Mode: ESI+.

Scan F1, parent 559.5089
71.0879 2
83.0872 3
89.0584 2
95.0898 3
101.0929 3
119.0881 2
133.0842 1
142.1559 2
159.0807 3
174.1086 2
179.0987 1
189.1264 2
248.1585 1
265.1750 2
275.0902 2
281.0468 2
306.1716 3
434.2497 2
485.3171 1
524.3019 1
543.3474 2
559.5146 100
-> Ion formula probably C34H68N2NaO2+. This ion alone may not settle the call. Retention time: 2.9 min.

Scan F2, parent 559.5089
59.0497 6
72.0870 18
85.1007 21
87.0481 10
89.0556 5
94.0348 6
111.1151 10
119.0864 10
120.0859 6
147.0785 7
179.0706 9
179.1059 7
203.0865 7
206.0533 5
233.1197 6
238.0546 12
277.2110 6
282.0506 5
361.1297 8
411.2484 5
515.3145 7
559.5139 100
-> Ion formula probably C34H68N2NaO2+. This ion alone may not settle the call. Retention time: 2.9 min.

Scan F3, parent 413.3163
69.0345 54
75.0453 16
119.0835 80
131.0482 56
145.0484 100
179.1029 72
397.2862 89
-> Fragments with one fitting formula: 75.0453 C3H7O2+, 69.0345 C4H5O+. Retention time: 2.9 min.

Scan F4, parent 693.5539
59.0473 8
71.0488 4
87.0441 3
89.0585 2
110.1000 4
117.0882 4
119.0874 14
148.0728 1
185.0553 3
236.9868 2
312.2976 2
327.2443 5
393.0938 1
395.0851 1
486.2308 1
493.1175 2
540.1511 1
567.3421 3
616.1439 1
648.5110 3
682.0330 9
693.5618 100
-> Fragments with one fitting formula: 89.0585 C4H9O2+, 87.0441 C4H7O2+, 59.0473 C3H7O+. Often a marker: 89.0585 (polyethylene glycol unit); isomers are possible. Retention time: 3.0 min.

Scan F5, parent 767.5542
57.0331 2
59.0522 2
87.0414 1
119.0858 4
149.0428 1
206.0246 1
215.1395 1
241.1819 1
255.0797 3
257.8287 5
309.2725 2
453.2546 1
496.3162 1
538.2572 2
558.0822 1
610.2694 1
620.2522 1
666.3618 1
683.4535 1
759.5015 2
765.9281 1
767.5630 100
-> Fragments with one fitting formula: 119.0858 C9H11+, 57.0331 C3H5O+. Retention time: 3.0 min.

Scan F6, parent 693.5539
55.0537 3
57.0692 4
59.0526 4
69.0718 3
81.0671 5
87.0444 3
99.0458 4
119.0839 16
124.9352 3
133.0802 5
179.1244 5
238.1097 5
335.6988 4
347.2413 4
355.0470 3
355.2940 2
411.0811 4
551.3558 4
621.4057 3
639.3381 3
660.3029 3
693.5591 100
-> Fragments with one fitting formula: 87.0444 C4H7O2+, 57.0692 C4H9+, 55.0537 C4H7+. Retention time: 2.9 min.

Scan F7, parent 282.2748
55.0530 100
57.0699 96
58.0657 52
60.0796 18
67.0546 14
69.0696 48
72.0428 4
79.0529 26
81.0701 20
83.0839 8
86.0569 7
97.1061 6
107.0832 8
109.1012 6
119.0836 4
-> Fragments with one fitting formula: 83.0839 C6H11+, 81.0701 C6H9+, 69.0696 C5H9+, 67.0546 C5H7+, 60.0796 C3H10N+, 58.0657 C3H8N+, 57.0699 C4H9+, 55.0530 C4H7+. Retention time: 3.0 min.

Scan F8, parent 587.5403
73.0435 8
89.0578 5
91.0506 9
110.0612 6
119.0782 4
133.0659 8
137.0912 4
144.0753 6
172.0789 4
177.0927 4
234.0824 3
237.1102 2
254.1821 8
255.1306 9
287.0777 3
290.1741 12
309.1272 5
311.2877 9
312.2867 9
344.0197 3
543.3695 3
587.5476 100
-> Ion formula probably C36H72N2NaO2+. This ion alone may not settle the call. Retention time: 3.0 min.

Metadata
Organism or sample type: Antarctic bacteria
Acquired on: Agilent QTOF
Treatment: sodium nitroprusside (SNP)
Medium: ISP2
Study: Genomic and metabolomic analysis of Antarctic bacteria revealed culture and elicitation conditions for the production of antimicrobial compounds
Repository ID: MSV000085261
